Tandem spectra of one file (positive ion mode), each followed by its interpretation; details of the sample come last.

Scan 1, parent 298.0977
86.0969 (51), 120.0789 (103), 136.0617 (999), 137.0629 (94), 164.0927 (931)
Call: Tentative composition C11H16N5O3S+. Confidence 0.59. Elutes at 77 s.
Peak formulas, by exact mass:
  164.0927 = C7H10N5+ (C4H6O3S lost)
  136.0617 = C5H6N5+ (C6H10O3S lost)
  86.0969 = C5H12N+

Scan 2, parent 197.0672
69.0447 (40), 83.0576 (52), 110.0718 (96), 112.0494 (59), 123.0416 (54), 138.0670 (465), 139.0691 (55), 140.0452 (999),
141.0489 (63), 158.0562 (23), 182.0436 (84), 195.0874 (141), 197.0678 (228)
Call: Tentative composition C7H9N4O3+. This spectrum alone may not be enough to confirm it. Confidence 0.82. Elutes at 61 s.
Structure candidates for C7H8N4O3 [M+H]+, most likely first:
  1,7-dimethyluric acid, Cn1c(=O)[nH]c2[nH]c(=O)n(C)c2c1=O, p=42%
  none of these, p=58%
Peak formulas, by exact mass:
  197.0678 = C7H9N4O3+ precursor
  140.0452 = C5H6N3O2+ (C2H3NO lost)
  138.0670 = C6H8N3O+ (CHNO2 lost)
  110.0718 = C5H8N3+ (C2HNO3 lost)
  69.0447 = C3H5N2+ (C4H4N2O3 lost)

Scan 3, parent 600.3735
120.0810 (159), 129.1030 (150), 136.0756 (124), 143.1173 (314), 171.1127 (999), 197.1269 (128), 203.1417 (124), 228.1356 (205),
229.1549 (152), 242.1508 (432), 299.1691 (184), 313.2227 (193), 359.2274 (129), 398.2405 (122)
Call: C27H50N7O8+; most likely C27H49N7O8 as [M+H]+. No structure assigned. Confidence 0.88. Elutes at 208 s.
Peak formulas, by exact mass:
  398.2405 = C18H32N5O5+
  313.2227 = C15H29N4O3+
  299.1691 = C12H27O8+
  229.1549 = C11H21N2O3+
  203.1417 = C12H17N3+•
  197.1269 = C8H15N5O+•
  171.1127 = C8H15N2O2+
  143.1173 = C7H15N2O+
  136.0756 = C8H10NO+
  129.1030 = C6H13N2O+
  120.0810 = C8H10N+

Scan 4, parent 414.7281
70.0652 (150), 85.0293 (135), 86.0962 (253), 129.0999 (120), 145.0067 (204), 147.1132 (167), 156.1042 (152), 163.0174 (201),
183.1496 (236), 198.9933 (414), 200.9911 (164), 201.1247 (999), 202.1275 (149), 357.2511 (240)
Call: Low-mass fragments fit 86.0962 C5H12N+, 70.0652 C4H8N+. Possible markers: 86.0962 (leucine or isoleucine immonium), 70.0652 (proline immonium). Elutes at 166 s.

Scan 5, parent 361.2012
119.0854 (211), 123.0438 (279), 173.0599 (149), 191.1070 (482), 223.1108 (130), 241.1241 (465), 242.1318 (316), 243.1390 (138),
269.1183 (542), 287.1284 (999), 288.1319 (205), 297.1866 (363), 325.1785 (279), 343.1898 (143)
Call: Losses from the precursor: H2O to 343.1898, 2 H2O to 325.1785. Low-mass fragments fit 119.0854 C9H11+. Elutes at 310 s.

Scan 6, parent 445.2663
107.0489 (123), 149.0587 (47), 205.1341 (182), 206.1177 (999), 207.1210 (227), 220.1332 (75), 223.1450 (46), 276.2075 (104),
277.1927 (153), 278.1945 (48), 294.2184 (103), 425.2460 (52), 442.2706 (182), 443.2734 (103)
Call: C20H37N4O7+; most likely C20H36N4O7 as [M+H]+. No structure assigned. Likely class: Polypeptides. A better scan would help confirm this. Confidence 0.92. Elutes at 188 s.
Structure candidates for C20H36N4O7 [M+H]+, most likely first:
  CC(C)CC(NC(=O)C(NC(=O)C(N)CC(=O)O)C(C)C)C(=O)NC(C(=O)O)C(C)C (in silico), p=15%
  CCC(C)C(NC(=O)C(NC(=O)C(N)CC(=O)O)C(C)C)C(=O)NC(C(=O)O)C(C)C (in silico), p=4%
  none of these, p=81%
Peak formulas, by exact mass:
  294.2184 = C16H28N3O2+ (C4H9NO5 lost)
  276.2075 = C16H26N3O+ (C4H11NO6 lost)
  223.1450 = C12H19N2O2+
  220.1332 = C13H18NO2+
  206.1177 = C12H16NO2+
  205.1341 = C12H17N2O+
  149.0587 = C9H9O2+
  107.0489 = C7H7O+

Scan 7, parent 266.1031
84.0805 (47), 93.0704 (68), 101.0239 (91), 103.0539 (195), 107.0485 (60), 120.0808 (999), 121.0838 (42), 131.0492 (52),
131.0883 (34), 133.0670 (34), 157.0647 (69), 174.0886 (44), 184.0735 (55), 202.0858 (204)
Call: [M+H]+ of C13H15NO5; best candidate, uncertain: N-succinyl-phenylalanine, O=C(O)CCC(=O)NC(Cc1ccccc1)C(=O)O. Likely class: Carboxylic acids and derivatives. Confidence 0.70. Elutes at 186 s.
Structure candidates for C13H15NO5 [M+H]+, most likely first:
  N-succinyl-phenylalanine, O=C(O)CCC(=O)NC(Cc1ccccc1)C(=O)O, p=70%
  none of these, p=30%
Peak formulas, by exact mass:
  202.0858 = C12H12NO2+ (CH2O2 + H2O lost)
  157.0647 = C11H9O+ (C2H7NO4 lost)
  131.0492 = C9H7O+ (C4H9NO4 lost)
  120.0808 = C8H10N+ (C5H6O5 lost)
  107.0485 = C7H7O+ (C6H9NO4 lost)
  103.0539 = C8H7+ (C5H9NO5 lost)
  101.0239 = C4H5O3+ (C9H11NO2 lost)
  93.0704 = C7H9+ (C6H7NO5 lost)
  84.0805 = C5H10N+ (C8H6O5 lost)

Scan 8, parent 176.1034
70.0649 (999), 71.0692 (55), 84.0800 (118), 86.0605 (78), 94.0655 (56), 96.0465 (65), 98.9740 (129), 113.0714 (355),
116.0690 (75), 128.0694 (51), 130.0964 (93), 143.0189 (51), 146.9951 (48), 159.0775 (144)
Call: Likely Citrulline, NC(=O)NCCCC(N)C(=O)O (C6H13N3O3, [M+H]+). A better scan would help confirm this. Confidence 0.80. Elutes at 16 s.
Structure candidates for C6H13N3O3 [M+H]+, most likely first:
  Citrulline, NC(=O)NCCCC(N)C(=O)O, p=80%
  none of these, p=20%
Peak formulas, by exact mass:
  130.0964 = C5H12N3O+ (CH2O2 lost)
  113.0714 = C5H9N2O+ (CH5NO2 lost)
  86.0605 = C4H8NO+ (C2H6N2O2 lost)
  84.0800 = C5H10N+ (CH4N2O3 lost)
  70.0649 = C4H8N+ (C2H6N2O3 lost)

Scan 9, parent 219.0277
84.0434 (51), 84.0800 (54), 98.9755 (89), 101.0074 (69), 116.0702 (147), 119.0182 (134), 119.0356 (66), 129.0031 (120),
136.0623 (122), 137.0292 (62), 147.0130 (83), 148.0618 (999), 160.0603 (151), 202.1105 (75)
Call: Unknown. Elutes at 15 s.

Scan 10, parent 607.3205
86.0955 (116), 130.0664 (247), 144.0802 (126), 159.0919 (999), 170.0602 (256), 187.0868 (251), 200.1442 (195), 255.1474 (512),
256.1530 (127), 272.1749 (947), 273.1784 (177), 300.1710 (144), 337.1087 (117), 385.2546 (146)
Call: Low-mass fragments fit 159.0919 C10H11N2+, 144.0802 C10H10N+. Possible markers: 159.0919 (tryptophan immonium). Elutes at 192 s.

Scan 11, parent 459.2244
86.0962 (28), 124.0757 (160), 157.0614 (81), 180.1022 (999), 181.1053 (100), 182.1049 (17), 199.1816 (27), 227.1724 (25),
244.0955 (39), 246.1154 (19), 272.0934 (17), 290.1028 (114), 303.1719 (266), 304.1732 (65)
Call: Low-mass fragments fit 124.0757 C7H10NO+. Formula candidates: C23H31N4O6+, score 0.33. Elutes at 223 s.

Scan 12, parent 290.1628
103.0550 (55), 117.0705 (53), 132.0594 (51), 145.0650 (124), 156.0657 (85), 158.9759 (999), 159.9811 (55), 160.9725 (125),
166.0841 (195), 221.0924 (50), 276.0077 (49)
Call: Low-mass fragments fit 117.0705 C9H9+, 103.0550 C8H7+. Elutes at 252 s.

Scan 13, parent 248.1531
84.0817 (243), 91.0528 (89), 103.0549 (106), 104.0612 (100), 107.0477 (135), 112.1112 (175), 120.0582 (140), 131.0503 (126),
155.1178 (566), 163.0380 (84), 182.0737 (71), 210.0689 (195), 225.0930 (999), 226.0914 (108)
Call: Low-mass fragments fit 155.1178 C8H15N2O+, 112.1112 C7H14N+. Elutes at 173 s.

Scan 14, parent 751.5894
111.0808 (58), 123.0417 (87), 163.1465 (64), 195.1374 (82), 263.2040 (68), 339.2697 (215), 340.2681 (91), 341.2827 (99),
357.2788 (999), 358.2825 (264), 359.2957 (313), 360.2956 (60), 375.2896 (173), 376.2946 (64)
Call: [M+H]+ of C48H78O6; a weak lead is CC(CCC(=O)O)C1CCC2C3CCC4CC(OC(=O)CCC(C)C5CCC6C7CCC8CC(O)CCC8(C)C7CC(O)C56C)CCC4(C)C3CCC12C or something close to it. Likely class: Steroids and steroid derivatives. Confidence 0.51. Elutes at 427 s.
Structure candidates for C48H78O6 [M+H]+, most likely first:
  CC(CCC(=O)O)C1CCC2C3CCC4CC(OC(=O)CCC(C)C5CCC6C7CC(O)C8CC(O)CCC8(C)C7CCC56C)CCC4(C)C3CCC12C, p=12%
  CC(CCC(=O)OC1CCC2(C)C(CCC3C2CC(O)C2(C)C(C(C)CCC(=O)O)CCC32)C1)C1CCC2C3CCC4CC(O)CCC4(C)C3CCC12C, p=9%
  CC(CCC(=O)O)C1CCC2C3CCC4CC(OC(=O)CCC(C)C5CCC6C7CCC8CC(O)CCC8(C)C7CC(O)C56C)CCC4(C)C3CCC12C, p=8%
  CC(CCC(=O)OC1CCC2(C)C(C1)CC(O)C1C2CCC2(C)C(C(C)CCC(=O)O)CCC12)C1CCC2C3CCC4CC(O)CCC4(C)C3CCC12C (in silico), p=6%
  CC(CCC(=O)O)C1CCC2C3CCC4CC(OC(=O)CCC(C)C5CCC6C7C(O)CC8CC(O)CCC8(C)C7CCC56C)CCC4(C)C3CCC12C, p=5%
  none of these, p=60%
Peak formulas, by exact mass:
  375.2896 = C24H39O3+
  359.2957 = C24H39O2+
  357.2788 = C24H37O2+
  341.2827 = C24H37O+
  339.2697 = C24H35O+
  195.1374 = C12H19O2+
  111.0808 = C7H11O+

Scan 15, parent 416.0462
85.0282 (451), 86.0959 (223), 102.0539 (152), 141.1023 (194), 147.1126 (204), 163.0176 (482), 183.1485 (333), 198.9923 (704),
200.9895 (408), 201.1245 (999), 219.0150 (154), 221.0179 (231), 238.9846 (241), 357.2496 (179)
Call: Low-mass fragments fit 147.1126 C6H15N2O2+, 141.1023 C7H13N2O+, 86.0959 C5H12N+, 85.0282 C4H5O2+. Possible markers: 86.0959 (leucine or isoleucine immonium). Elutes at 165 s.

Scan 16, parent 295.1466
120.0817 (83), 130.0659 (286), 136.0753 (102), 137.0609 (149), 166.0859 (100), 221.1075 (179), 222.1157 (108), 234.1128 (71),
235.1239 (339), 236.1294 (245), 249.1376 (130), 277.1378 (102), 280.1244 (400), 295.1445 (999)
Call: Ion formula C18H19N2O2+; adduct and structure open. Likely class: Indoles and derivatives. Confidence 0.99. Elutes at 305 s.
Peak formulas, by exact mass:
  295.1445 = C18H19N2O2+ precursor
  249.1376 = C17H17N2+ (CH2O2 lost)
  236.1294 = C16H16N2+•
  235.1239 = C16H15N2+ (C2H4O2 lost)
  222.1157 = C15H14N2+•
  221.1075 = C15H13N2+ (C3H6O2 lost)
  166.0859 = C9H12NO2+ (C9H7N lost)
  136.0753 = C8H10NO+ (C10H9NO lost)
  130.0659 = C9H8N+ (C9H11NO2 lost)

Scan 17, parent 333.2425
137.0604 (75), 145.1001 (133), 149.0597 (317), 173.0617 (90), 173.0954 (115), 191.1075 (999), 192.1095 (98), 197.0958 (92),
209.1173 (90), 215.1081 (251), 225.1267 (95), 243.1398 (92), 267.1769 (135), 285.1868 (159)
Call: Tentative composition C21H33O3+. This spectrum alone may not be enough to confirm it. Confidence 0.64. Elutes at 367 s.
Peak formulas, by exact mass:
  209.1173 = C12H17O3+ (C9H16 lost)
  191.1075 = C12H15O2+ (C9H18O lost)
  173.0954 = C12H13O+ (C9H20O2 lost)
  149.0597 = C9H9O2+ (C12H24O lost)
  145.1001 = C11H13+ (C10H20O3 lost)
  137.0604 = C8H9O2+ (C13H24O lost)

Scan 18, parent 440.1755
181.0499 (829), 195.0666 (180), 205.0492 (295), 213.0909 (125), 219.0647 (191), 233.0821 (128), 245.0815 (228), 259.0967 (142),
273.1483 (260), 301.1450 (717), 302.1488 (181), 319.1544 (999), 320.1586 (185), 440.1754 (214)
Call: Tentative composition C21H30NO7S+. Confidence 0.69. Elutes at 230 s.
Peak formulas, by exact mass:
  440.1754 = C21H30NO7S+ precursor
  319.1544 = C18H23O5+ (C3H7NO2S lost)
  301.1450 = C15H25O4S+ (C6H5NO3 lost)
  273.1483 = C17H21O3+ (C4H9NO4S lost)
  259.0967 = C15H15O4+ (C6H15NO3S lost)
  245.0815 = C14H13O4+ (C7H17NO3S lost)
  233.0821 = C16H11NO+•
  219.0647 = C12H11O4+
  213.0909 = C14H13O2+
  205.0492 = C11H9O4+
  181.0499 = C9H9O4+

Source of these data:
Organism: Homo sapiens
MS platform: maXis
Preparation in this study: Fecal extracts analysed by C18 reversed-phase UHPLC with positive-mode LC-MS/MS on a Bruker maXis Impact.
Method: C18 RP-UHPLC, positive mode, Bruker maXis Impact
Treatment: baseline before ketone supplementation
Time: baseline
Material: feces
Title: OSU - STAK - Human Fecal Samples - Ketone Supplementation
Accession: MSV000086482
